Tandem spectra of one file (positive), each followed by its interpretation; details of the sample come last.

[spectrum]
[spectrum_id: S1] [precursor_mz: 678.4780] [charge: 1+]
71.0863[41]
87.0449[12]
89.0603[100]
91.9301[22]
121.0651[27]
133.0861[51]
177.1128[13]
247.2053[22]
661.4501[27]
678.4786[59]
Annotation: Neutral losses: NH3 to 661.4501. Main product ions: 133.0861 C6H13O3+, 89.0603 C4H9O2+, 71.0863 C5H11+. [M+NH4]+ of C35H64O11; a weak lead is CC(C)CCCCCCc1ccc(OCCOCCOCCOCCOCCOCCOCCOCCOCCOCCO)cc1 or something close to it. Class: Phenol ethers. Confidence 0.52. Retention time: 180 s.
Ranked candidates for C35H64O11 [M+NH4]+: CCCCCCCCCc1ccc(OCCOCCOCCOCCOCCOCCOCCOCCOCCOCCO)cc1, p=0.29; CCCCCCC(C)(C)c1ccc(OCCOCCOCCOCCOCCOCCOCCOCCOCCOCCO)cc1, p=0.14; CC(C)C(C)CC(C)(C)c1ccc(OCCOCCOCCOCCOCCOCCOCCOCCOCCOCCO)cc1, p=0.06; CC(C)CCCCCCc1ccc(OCCOCCOCCOCCOCCOCCOCCOCCOCCOCCO)cc1, p=0.03; other, p=0.48

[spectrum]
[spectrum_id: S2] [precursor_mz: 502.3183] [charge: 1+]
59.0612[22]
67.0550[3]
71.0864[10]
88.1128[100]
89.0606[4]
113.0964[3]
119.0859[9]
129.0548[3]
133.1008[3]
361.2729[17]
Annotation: Small ions: 88.1128 C5H14N+, 71.0864 C5H11+, 59.0612 C2H7N2+. Retention time: 182 s.

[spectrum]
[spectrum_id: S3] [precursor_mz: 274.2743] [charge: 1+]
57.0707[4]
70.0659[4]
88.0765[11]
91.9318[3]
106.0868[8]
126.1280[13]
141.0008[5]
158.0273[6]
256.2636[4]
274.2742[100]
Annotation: Neutral losses: H2O to 256.2636. [M+H]+ of C16H35NO2; probably Lauryldiethanolamine, CCCCCCCCCCCCN(CCO)CCO or a near isomer. Confidence 0.80. Retention time: 184 s.
Ranked candidates: Lauryldiethanolamine, CCCCCCCCCCCCN(CCO)CCO as [M+H]+, p=0.80; Palmitic acid, CCCCCCCCCCCCCCCC(=O)O as [M+NH4]+, p=0.03; other, p=0.17

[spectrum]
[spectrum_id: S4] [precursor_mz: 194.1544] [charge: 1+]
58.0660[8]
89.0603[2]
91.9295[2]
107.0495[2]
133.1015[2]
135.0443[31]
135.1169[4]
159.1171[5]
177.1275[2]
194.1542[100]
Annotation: Neutral losses: H2O + NH3 to 159.1171. Likely formula C12H19NO ([M+H]+, ion C12H20NO+). Retention time: 185 s.

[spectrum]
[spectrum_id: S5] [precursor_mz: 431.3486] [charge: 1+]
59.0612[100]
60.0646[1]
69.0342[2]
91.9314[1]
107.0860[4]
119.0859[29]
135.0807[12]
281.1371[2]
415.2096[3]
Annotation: Candidate ion formulas, none certain: C23H47N2O5+ (81% of fragment height). If right, neutral C23H46N2O5, [M+H]+. If C23H47N2O5+: peaks explained: 135.0807 C9H11O+, 119.0859 C9H11+, 59.0612 C2H7N2+. Retention time: 186 s.

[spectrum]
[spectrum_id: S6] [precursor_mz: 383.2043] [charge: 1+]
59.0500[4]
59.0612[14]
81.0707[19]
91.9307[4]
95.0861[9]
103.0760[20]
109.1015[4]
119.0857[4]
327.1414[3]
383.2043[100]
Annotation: Neutral losses: C4H8 to 327.1414. Likely Tributyl citrate, CCCCOC(=O)CC(O)(CC(=O)OCCCC)C(=O)OCCCC (C18H32O7, [M+Na]+). Another ion of the same compound would help confirm this. Confidence 0.72. Retention time: 188 s.

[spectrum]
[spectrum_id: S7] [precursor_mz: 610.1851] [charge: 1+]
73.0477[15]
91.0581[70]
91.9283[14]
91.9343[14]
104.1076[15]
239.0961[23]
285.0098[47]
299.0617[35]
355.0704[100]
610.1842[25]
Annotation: Likely siloxane background ion. Confidence 0.95. Retention time: 188 s.

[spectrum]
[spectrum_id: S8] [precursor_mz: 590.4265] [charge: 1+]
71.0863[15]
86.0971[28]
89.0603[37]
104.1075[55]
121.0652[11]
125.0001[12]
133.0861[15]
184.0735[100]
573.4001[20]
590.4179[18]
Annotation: Neutral losses: NH3 to 573.4001. Small ions: 104.1075 C5H14NO+, 89.0603 C4H9O2+, 86.0971 C5H12N+, 71.0863 C5H11+. Possible markers: 104.1075 (choline), 89.0603 (polyethylene glycol unit). Retention time: 189 s.

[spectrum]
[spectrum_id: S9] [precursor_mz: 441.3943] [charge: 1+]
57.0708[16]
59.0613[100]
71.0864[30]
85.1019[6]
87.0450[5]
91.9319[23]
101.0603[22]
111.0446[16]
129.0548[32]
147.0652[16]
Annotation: Likely formula C27H52O4 ([M+H]+, ion C27H53O4+). Class: Fatty Acyls. Confidence 0.89. Retention time: 189 s.
Ranked candidates for C27H52O4 [M+H]+: CCCCCCCCCCCCCOC(=O)CCCCC(=O)OCCCCCCCC (in silico), p=0.14; other, p=0.86

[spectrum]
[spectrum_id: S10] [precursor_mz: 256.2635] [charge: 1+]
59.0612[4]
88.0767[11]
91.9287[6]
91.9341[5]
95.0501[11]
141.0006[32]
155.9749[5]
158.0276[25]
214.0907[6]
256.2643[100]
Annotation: Tentative composition C16H34NO+. Retention time: 191 s.

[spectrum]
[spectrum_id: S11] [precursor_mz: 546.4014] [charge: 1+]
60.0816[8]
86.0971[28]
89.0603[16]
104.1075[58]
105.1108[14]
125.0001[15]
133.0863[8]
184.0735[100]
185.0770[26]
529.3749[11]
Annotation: Neutral losses: NH3 to 529.3749. Small ions: 104.1075 C5H14NO+, 89.0603 C4H9O2+, 86.0971 C5H12N+, 60.0816 C3H10N+. Possible markers: 104.1075 (choline), 89.0603 (polyethylene glycol unit). Retention time: 192 s.

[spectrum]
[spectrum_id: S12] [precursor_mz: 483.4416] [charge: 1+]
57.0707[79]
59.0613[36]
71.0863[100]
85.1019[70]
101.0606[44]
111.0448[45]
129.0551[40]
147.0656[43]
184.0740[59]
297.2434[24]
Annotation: Candidate ion formulas, none certain: C30H59O4+ (75% of fragment height). If right, neutral C30H58O4, [M+H]+. If C30H59O4+: fragments: 85.1019 C6H13+, 71.0863 C5H11+, 57.0707 C4H9+. Retention time: 193 s.

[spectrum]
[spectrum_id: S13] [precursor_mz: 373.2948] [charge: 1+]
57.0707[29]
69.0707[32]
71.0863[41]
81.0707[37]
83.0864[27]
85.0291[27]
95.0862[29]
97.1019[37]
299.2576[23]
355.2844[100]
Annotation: Neutral losses: H2O to 355.2844. Likely the lipid MG 18:1;O (C21H40O5, [M+H]+). Confidence 0.88. Retention time: 194 s.

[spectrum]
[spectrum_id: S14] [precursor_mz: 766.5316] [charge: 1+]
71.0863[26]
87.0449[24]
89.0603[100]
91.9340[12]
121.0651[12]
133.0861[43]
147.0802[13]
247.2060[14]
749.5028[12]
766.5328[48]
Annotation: Main product ions: 133.0861 C6H13O3+, 89.0603 C4H9O2+, 87.0449 C4H7O2+, 71.0863 C5H11+. [M+NH4]+ of C39H72O13; a weak lead is CCCCCCCCCc1ccc(OCCOCCOCCOCCOCCOCCOCCOCCOCCOCCOCCOCCO)cc1 or something close to it. Class: Phenol ethers. Confidence 0.53. Retention time: 194 s.
Ranked candidates for C39H72O13 [M+NH4]+: CCCCCCCCCc1ccc(OCCOCCOCCOCCOCCOCCOCCOCCOCCOCCOCCOCCO)cc1, p=0.34; CCCCCCC(C)(C)c1ccc(OCCOCCOCCOCCOCCOCCOCCOCCOCCOCCOCCOCCO)cc1, p=0.10; CCC(C)CCC(CC)c1ccc(OCCOCCOCCOCCOCCOCCOCCOCCOCCOCCOCCOCCO)cc1, p=0.06; CCCCC(CCCC)c1ccc(OCCOCCOCCOCCOCCOCCOCCOCCOCCOCCOCCOCCO)cc1, p=0.03; other, p=0.47

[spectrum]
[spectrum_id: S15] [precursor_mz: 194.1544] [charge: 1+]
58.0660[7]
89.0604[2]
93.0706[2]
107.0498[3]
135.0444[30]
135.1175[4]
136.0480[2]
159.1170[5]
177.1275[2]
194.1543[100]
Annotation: Neutral losses: H2O + NH3 to 159.1170. Likely formula C12H19NO ([M+H]+, ion C12H20NO+). Retention time: 194 s.

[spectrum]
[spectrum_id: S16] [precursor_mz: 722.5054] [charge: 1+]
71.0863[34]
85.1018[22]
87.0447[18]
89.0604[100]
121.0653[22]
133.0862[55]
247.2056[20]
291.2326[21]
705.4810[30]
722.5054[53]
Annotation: Neutral losses: NH3 to 705.4810. Main product ions: 705.4810 C37H69O12+, 133.0862 C6H13O3+, 121.0653 C8H9O+, 89.0604 C4H9O2+, 85.1018 C6H13+, 71.0863 C5H11+. [M+NH4]+ of C37H68O12; a weak lead is CCCCCCCCCc1ccc(OCCOCCOCCOCCOCCOCCOCCOCCOCCOCCOCCO)cc1 or something close to it. Confidence 0.52. Retention time: 195 s.
Ranked candidates for C37H68O12 [M+NH4]+: CCCCCCCCCc1ccc(OCCOCCOCCOCCOCCOCCOCCOCCOCCOCCOCCO)cc1, p=0.37; CCCCCCC(C)(C)c1ccc(OCCOCCOCCOCCOCCOCCOCCOCCOCCOCCOCCO)cc1, p=0.11; CCC(C)CCC(CC)c1ccc(OCCOCCOCCOCCOCCOCCOCCOCCOCCOCCOCCO)cc1, p=0.06; other, p=0.46

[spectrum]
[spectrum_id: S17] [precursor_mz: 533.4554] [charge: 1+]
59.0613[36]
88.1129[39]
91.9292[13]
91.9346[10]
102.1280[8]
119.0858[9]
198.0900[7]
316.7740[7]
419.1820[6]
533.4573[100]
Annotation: Ion formula C32H62NaO4+; adduct and structure open. Another ion of the same compound would help confirm this. Retention time: 196 s.

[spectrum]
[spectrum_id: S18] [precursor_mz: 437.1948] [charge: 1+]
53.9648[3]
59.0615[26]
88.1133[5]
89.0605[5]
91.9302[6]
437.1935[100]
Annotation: Tentative composition C24H30NaO6+. Another ion of the same compound would help confirm this. Retention time: 196 s.

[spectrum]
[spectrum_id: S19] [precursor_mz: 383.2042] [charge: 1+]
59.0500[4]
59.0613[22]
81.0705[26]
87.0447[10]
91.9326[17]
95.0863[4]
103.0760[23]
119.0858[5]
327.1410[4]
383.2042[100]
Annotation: Neutral losses: C4H8 to 327.1410. Likely Tributyl citrate, CCCCOC(=O)CC(O)(CC(=O)OCCCC)C(=O)OCCCC (C18H32O7, [M+Na]+). Class: Carboxylic acids and derivatives. Another ion of the same compound would help confirm this. Confidence 0.76. Retention time: 197 s.

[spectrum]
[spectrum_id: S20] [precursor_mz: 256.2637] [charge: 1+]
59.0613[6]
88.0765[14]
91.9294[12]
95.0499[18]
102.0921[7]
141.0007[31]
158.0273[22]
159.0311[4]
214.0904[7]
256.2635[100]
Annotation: Tentative composition C16H34NO+. Retention time: 200 s.

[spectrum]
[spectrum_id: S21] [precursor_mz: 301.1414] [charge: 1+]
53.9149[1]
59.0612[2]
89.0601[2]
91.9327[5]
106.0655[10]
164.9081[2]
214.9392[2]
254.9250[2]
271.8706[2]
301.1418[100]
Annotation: Small ions: 89.0601 C4H9O2+, 59.0612 C2H7N2+. Possible markers: 89.0601 (polyethylene glycol unit). Retention time: 201 s.

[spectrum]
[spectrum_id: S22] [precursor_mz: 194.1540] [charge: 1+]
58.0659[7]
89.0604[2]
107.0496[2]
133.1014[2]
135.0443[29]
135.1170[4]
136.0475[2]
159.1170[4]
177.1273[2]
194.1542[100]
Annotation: Neutral losses: H2O + NH3 to 159.1170. Likely formula C12H19NO ([M+H]+, ion C12H20NO+). Retention time: 204 s.

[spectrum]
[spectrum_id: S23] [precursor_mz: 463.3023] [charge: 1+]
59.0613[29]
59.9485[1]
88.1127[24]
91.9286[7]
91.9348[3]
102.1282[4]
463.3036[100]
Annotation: Ion formula C25H44NaO6+; adduct and structure open. Another ion of the same compound would help confirm this. Retention time: 206 s.

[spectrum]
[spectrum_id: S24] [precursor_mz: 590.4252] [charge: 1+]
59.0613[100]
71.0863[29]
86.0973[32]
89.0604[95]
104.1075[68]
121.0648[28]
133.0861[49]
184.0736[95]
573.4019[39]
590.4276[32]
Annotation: Neutral losses: NH3 to 573.4019. Small ions: 104.1075 C5H14NO+, 89.0604 C4H9O2+, 86.0973 C5H12N+, 71.0863 C5H11+, 59.0613 C2H7N2+. Possible markers: 104.1075 (choline), 89.0604 (polyethylene glycol unit). Retention time: 207 s.

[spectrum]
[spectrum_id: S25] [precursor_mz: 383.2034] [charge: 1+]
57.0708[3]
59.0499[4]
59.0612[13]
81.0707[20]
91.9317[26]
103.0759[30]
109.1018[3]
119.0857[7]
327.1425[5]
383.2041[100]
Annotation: Neutral losses: C4H8 to 327.1425. Tentative composition C18H32NaO7+. Another ion of the same compound would help confirm this. Confidence 0.55. Retention time: 207 s.

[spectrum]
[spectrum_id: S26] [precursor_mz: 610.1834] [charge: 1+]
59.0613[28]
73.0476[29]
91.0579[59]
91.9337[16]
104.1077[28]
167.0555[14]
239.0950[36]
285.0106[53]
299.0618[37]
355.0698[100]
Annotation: Likely siloxane background ion. Confidence 0.95. Retention time: 208 s.

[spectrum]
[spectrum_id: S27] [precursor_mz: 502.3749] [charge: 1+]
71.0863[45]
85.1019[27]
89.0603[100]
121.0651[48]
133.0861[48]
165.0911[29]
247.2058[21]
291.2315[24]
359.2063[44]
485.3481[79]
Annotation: Neutral losses: NH3 to 485.3481. Peaks explained: 485.3481 C27H49O7+, 359.2063 C18H31O7+, 165.0911 C10H13O2+, 121.0651 C8H9O+, 85.1019 C6H13+, 71.0863 C5H11+. [M+NH4]+ of C27H48O7; a weak lead is CCCCCCCCCc1ccc(OCCOCCOCCOCCOCCOCCO)cc1 or something close to it. Class: Benzene and substituted derivatives. Confidence 0.51. Retention time: 210 s.
Ranked candidates for C27H48O7 [M+NH4]+: CCCCCCC(C)(C)c1ccc(OCCOCCOCCOCCOCCOCCO)cc1, p=0.21; CCCCCCCCCc1ccc(OCCOCCOCCOCCOCCOCCO)cc1, p=0.14; other, p=0.65

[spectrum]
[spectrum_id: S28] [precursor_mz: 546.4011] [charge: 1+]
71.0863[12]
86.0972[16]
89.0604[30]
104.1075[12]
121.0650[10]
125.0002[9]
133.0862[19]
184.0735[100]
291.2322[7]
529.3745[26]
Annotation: Neutral losses: NH3 to 529.3745. Small ions: 104.1075 C5H14NO+, 89.0604 C4H9O2+, 86.0972 C5H12N+, 71.0863 C5H11+. Possible markers: 89.0604 (polyethylene glycol unit). Retention time: 210 s.

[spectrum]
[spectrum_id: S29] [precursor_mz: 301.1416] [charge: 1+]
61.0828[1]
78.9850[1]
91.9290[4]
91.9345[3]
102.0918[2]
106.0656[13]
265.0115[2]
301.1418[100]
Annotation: Ion formula C18H21O4+; adduct and structure open. May be an in-source fragment. Retention time: 210 s.

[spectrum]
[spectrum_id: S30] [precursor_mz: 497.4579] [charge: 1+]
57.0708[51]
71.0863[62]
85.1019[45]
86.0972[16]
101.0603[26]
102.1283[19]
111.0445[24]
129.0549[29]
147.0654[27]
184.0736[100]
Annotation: Small ions: 102.1283 C6H16N+, 86.0972 C5H12N+, 85.1019 C6H13+, 71.0863 C5H11+, 57.0708 C4H9+. Retention time: 213 s.

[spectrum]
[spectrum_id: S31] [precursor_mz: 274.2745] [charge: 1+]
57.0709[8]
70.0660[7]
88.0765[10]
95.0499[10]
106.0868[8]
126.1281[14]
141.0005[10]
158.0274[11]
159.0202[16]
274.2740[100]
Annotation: Ion formula C16H36NO2+; adduct and structure open. Confidence 1.00. Retention time: 213 s.

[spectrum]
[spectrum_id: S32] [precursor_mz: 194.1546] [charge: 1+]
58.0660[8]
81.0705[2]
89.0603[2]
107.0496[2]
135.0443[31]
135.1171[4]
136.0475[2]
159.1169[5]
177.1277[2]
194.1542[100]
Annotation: Likely formula C12H19NO ([M+H]+, ion C12H20NO+). Retention time: 213 s.

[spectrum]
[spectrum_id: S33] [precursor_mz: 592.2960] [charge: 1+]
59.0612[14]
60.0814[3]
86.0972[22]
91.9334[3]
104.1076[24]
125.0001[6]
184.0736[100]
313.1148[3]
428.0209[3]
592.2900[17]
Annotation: Small ions: 104.1076 C5H14NO+, 86.0972 C5H12N+, 59.0612 C2H7N2+. Possible markers: 104.1076 (choline). Retention time: 214 s.

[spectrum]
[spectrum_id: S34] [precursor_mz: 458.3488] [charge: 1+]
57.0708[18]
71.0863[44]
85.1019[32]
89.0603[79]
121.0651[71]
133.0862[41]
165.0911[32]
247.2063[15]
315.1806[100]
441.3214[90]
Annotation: Neutral losses: NH3 to 441.3214. [M+NH4]+ of C25H44O6; a weak lead is CCCCCCC(C)(C)c1ccc(OCCOCCOCCOCCOCCO)cc1 or something close to it. Class: Benzene and substituted derivatives. Confidence 0.52. Retention time: 216 s.
Ranked candidates for C25H44O6 [M+NH4]+: CCCCCCC(C)(C)c1ccc(OCCOCCOCCOCCOCCO)cc1, p=0.40; CCCCCCCCCc1ccc(OCCOCCOCCOCCOCCO)cc1, p=0.12; CCC(C)CCC(CC)c1ccc(OCCOCCOCCOCCOCCO)cc1, p=0.03; other, p=0.45

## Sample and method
Organism: Homo sapiens
Acquired on: Q-Exactive
Preparation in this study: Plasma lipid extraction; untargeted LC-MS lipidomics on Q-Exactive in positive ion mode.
Clinical group: early-stage lung cancer
Material: plasma
Method: positive mode LC-MS, Q-Exactive
Project: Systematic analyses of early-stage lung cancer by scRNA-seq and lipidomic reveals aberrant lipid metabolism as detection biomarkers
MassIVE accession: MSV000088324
